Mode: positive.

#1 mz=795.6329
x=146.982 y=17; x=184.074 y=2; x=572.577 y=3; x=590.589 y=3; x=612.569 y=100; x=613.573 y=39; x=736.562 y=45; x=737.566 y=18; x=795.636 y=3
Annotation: C44H89N2NaO6P+; most likely C44H89N2O6P as [M+Na]+. No structure assigned. Likely class: Sphingolipids. Elutes at 22.5 min.
Fragment ions: 146.982 = C2H5NaO4P+; 736.562 = C41H80NNaO6P+ (C3H9N lost); 795.636 = C44H89N2NaO6P+ precursor

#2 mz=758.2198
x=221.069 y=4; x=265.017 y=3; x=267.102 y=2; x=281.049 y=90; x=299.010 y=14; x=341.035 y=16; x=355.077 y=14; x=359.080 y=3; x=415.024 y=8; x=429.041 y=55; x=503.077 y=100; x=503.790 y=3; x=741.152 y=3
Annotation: Reads as siloxane background ion. A better scan would help confirm this. Elutes at 22.7 min.

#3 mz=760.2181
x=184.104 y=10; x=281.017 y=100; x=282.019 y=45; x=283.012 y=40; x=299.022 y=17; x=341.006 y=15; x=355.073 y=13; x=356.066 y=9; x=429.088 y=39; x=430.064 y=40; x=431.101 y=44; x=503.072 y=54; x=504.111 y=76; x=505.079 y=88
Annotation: Reads as siloxane background ion. A better scan would help confirm this. Elutes at 22.7 min.

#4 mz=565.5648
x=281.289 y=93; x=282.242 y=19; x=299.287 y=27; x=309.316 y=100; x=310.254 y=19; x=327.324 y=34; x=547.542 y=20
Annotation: Composition C36H73N2O2+; not identified further. A better scan would help confirm this. Elutes at 22.8 min.

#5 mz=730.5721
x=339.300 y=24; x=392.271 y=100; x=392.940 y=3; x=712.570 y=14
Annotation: Ion formula probably C41H81NO7P+. Elutes at 22.8 min.

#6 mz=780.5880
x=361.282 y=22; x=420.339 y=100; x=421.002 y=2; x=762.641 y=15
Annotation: Ion formula probably C45H83NO7P+. Likely class: Glycerophospholipids. Elutes at 22.9 min.

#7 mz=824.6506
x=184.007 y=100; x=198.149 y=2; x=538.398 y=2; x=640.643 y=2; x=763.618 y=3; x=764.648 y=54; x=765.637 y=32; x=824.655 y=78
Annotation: C48H91NO7P+; most likely C48H90NO7P as [M+H]+. No structure assigned. A better scan would help confirm this. Elutes at 22.9 min.
Fragment ions: 765.637 = C46H88NO5P+•; 824.655 = C48H91NO7P+ precursor

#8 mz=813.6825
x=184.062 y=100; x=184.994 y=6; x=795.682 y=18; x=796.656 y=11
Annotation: Probably SM 42:2;O2, C47H93N2O6P, as [M+H]+. A better scan would help confirm this. Elutes at 22.9 min.
Fragment ions: 184.062 = C11H8N2O+•; 796.656 = C47H91NO6P+ (NH3 lost)

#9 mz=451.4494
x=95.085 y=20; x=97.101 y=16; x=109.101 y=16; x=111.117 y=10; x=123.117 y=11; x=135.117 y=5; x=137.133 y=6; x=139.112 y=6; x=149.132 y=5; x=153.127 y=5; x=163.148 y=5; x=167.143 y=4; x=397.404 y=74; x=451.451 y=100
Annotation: Ion formula probably C30H59O2+. This ion alone may not settle the call. Elutes at 23.0 min.
Fragment ions: 95.085 = C7H11+; 97.101 = C7H13+; 109.101 = C8H13+; 111.117 = C8H15+; 123.117 = C9H15+; 135.117 = C10H15+; 137.133 = C10H17+; 139.112 = C9H15O+; 149.132 = C11H17+; 153.127 = C10H17O+; 163.148 = C12H19+; 167.143 = C11H19O+; 397.404 = C26H53O2+ (C4H6 lost); 451.451 = C30H59O2+ precursor

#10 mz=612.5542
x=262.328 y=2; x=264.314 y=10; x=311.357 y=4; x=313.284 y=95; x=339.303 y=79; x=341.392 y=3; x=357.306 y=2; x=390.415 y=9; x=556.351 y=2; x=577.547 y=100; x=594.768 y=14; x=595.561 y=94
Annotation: Ion formula probably C37H74NO5+. A better scan would help confirm this. Elutes at 23.1 min.

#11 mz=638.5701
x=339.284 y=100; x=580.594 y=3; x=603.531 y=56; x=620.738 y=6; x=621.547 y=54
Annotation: Composition C39H76NO5+; not identified further. A better scan would help confirm this. Elutes at 23.2 min.

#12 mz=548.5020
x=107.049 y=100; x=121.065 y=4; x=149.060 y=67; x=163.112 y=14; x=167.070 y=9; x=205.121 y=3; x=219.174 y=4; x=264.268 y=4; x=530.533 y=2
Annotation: [M+NH4]+ of C35H62O3; probably Irganox 1076, CCCCCCCCCCCCCCCCCCOC(=O)CCc1cc(C(C)(C)C)c(O)c(C(C)(C)C)c1 or a near isomer. Likely class: Fatty Acyls. Elutes at 23.2 min.
Ranked candidates for C35H62O3 [M+NH4]+: Irganox 1076, CCCCCCCCCCCCCCCCCCOC(=O)CCc1cc(C(C)(C)C)c(O)c(C(C)(C)C)c1, p=0.81; something else, p=0.19
Fragment ions: 107.049 = C7H7O+; 149.060 = C9H9O2+; 163.112 = C11H15O+; 167.070 = C9H11O3+

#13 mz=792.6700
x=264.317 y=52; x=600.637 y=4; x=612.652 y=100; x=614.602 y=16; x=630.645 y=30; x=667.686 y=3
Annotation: Composition C48H90NO7+; not identified further. A better scan would help confirm this. Elutes at 23.3 min.

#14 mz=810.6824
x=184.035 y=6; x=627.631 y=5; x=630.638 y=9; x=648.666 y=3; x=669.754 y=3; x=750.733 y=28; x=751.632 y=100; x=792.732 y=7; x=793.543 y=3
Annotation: Ion formula probably C48H92NO8+. A better scan would help confirm this. Elutes at 23.3 min.
Fragment ions: 751.632 = C45H85NO7+•

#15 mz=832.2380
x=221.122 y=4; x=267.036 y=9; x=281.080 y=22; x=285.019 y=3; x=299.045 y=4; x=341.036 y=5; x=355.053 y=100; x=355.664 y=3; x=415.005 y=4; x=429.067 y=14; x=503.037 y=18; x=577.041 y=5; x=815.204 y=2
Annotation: Reads as siloxane background ion. A better scan would help confirm this. Elutes at 23.3 min.

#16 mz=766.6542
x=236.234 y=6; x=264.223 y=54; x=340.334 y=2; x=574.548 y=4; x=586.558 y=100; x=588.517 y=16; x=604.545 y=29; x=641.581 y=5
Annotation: Composition C46H88NO7+; not identified further. A better scan would help confirm this. Elutes at 23.4 min.

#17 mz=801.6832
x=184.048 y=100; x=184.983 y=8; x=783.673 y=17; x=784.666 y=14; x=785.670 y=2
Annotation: Ion formula probably C46H94N2O6P+. Elutes at 23.5 min.

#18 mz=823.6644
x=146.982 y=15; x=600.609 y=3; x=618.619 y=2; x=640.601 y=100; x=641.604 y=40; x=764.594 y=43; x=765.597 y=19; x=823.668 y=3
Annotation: C46H93N2NaO6P+; most likely C46H93N2O6P as [M+Na]+. No structure assigned. Likely class: Sphingolipids. Elutes at 23.5 min.
Fragment ions: 146.982 = C2H5NaO4P+; 764.594 = C43H84NNaO6P+ (C3H9N lost); 823.668 = C46H93N2NaO6P+ precursor

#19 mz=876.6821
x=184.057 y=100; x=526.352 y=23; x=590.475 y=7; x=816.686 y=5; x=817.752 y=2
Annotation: Ion formula probably C52H95NO7P+. A better scan would help confirm this. Elutes at 23.6 min.

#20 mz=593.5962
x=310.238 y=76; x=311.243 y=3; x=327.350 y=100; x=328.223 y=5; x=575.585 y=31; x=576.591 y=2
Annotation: Ion formula probably C38H77N2O2+. Elutes at 23.7 min.

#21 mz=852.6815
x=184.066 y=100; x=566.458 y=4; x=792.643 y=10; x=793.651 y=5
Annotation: Ion formula probably C50H95NO7P+. A better scan would help confirm this. Elutes at 23.8 min.

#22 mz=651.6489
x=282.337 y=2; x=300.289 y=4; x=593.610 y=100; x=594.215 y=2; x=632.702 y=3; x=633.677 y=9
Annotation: Reads as inorganic or metal-containing ion. A better scan would help confirm this. Elutes at 23.8 min.

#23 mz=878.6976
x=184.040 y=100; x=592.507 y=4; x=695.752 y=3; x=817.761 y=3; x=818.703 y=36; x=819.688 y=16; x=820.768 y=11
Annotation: Ion formula probably C52H97NO7P+. A better scan would help confirm this. Elutes at 23.8 min.

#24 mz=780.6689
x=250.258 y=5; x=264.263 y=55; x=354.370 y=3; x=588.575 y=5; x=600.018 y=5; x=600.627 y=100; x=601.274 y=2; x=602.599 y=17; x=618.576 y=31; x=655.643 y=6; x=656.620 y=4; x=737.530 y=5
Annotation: Ion formula probably C47H90NO7+. Elutes at 23.9 min.

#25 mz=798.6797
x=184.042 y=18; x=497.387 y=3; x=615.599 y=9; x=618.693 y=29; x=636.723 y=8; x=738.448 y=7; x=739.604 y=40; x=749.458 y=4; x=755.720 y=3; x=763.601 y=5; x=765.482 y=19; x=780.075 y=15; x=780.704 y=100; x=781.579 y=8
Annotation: Ion formula probably C47H92NO8+. A better scan would help confirm this. Elutes at 23.9 min.

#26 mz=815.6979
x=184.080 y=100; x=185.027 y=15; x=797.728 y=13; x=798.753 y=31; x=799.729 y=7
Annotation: Ion formula probably C47H96N2O6P+. Elutes at 24.0 min.

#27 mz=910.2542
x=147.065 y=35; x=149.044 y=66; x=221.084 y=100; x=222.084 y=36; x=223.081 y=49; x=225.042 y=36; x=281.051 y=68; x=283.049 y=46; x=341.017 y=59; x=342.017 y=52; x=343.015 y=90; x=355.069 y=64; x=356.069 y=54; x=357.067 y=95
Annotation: Fragments with one fitting formula: 149.044 C5H9O5+, 147.065 C6H11O4+. Elutes at 24.0 min.

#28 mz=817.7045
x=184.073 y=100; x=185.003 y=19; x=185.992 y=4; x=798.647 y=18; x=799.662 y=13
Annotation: Ion formula probably C47H96N2O6P+. What was isolated is the M+2 isotope of that ion. Elutes at 24.0 min.

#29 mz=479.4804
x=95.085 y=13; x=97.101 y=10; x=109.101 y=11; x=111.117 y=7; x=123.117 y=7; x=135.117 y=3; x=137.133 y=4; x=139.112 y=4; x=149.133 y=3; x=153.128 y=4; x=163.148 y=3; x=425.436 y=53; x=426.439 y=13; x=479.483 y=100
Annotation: Ion formula probably C32H63O2+. Elutes at 24.1 min.
Fragment ions: 95.085 = C7H11+; 97.101 = C7H13+; 109.101 = C8H13+; 111.117 = C8H15+; 123.117 = C9H15+; 135.117 = C10H15+; 137.133 = C10H17+; 139.112 = C9H15O+; 149.133 = C11H17+; 153.128 = C10H17O+; 163.148 = C12H19+; 425.436 = C28H57O2+ (C4H6 lost); 479.483 = C32H63O2+ precursor

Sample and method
Source: Homo sapiens
This injection: extract: modified Folch chloroform/methanol; method: LC-MS positive mode, Orbitrap Velos, CSH column; material: plasma
Study: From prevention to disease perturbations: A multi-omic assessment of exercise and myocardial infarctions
